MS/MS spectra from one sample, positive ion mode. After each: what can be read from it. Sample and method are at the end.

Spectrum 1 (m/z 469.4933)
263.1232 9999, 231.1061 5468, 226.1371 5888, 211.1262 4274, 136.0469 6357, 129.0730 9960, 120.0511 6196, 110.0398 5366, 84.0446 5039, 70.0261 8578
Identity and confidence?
Low-mass fragments fit 84.0446 C4H6NO+. Possible markers: 84.0446 (glutamate or glutamine fragment). Elutes at 4.1 min.

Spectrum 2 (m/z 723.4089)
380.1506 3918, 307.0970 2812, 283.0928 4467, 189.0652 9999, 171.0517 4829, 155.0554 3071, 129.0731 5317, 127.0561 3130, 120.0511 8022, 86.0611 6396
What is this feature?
No annotation. Elutes at 4.0 min.

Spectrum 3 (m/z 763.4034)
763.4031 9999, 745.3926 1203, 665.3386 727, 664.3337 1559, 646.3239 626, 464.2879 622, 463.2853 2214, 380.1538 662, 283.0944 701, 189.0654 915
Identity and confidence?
Neutral losses: H2O to 745.3926. Elutes at 4.0 min.

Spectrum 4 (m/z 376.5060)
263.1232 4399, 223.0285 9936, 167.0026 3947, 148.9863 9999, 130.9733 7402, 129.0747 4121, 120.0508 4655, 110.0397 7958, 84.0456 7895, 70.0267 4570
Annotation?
Reads as inorganic or metal-containing ion. A better scan would help confirm this. Elutes at 4.4 min.

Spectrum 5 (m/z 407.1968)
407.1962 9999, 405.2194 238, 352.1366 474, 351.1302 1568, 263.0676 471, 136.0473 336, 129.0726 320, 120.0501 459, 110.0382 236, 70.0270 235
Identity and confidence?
Unknown. Elutes at 4.1 min.

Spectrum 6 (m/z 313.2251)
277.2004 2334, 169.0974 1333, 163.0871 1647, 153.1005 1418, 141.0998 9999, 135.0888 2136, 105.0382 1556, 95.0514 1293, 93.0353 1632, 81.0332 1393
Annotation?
Low-mass fragments fit 169.0974 C8H13N2O2+, 81.0332 C5H5O+. Elutes at 4.1 min.

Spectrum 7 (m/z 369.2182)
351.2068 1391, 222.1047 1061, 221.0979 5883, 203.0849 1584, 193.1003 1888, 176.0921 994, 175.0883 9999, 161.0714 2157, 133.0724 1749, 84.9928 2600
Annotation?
Neutral losses: H2O to 351.2068. Elutes at 4.3 min.

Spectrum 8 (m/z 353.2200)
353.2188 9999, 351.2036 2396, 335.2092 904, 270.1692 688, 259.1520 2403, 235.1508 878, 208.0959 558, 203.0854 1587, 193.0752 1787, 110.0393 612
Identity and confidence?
Neutral losses: H2O to 335.2092. Elutes at 4.1 min.

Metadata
Study organism: Skin microbe isolates
Mass spectrometer: impact HD
Sample: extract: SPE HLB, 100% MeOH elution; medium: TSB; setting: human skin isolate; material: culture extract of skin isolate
Data set: Human Skin Microbiome Isolates
Keywords: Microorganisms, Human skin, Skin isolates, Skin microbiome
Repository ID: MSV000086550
